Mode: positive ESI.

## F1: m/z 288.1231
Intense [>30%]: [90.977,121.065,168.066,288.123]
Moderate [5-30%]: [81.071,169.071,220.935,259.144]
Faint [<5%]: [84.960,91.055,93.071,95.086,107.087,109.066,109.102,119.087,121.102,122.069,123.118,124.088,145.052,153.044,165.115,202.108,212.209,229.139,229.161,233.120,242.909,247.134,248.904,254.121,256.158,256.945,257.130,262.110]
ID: Ion C16H18NO4+, likely [M+H]+ of C16H17NO4; structure open. RT = 3.0 min.
Peak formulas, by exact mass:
81.071 C6H9+
93.071 C7H9+
95.086 C7H11+
121.065 C8H9O+
168.066 C8H10NO3+
288.123 precursor
Candidates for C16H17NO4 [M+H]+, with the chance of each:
Fusamine, CC(=NCCc1ccc(O)cc1)c1c(O)cc(C)oc1=O 0.26
not listed 0.74

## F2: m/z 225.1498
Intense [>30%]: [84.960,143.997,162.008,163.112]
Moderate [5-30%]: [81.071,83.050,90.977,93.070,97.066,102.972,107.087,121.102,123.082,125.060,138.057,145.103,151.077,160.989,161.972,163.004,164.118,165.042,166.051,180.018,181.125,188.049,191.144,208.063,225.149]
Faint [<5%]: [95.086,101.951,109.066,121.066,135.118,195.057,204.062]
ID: Ion formula probably C13H21O3+. A better scan would help confirm this. Some main peaks are unassigned, so the spectrum may be mixed. RT = 3.1 min

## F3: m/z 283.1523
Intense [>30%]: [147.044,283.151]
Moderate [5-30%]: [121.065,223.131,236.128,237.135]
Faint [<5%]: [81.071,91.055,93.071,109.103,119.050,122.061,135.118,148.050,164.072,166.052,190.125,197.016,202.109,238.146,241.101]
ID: Ion C13H24NaO5+, likely [M+Na]+ of C13H24O5; structure open. RT = 3.1 min

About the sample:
Sample origin: Zea mays
Instrument: Q-Exactive
Preparation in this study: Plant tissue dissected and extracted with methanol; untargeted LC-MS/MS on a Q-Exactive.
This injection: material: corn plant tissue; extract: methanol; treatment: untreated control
Dataset: Corn-Bacillus Interaction V
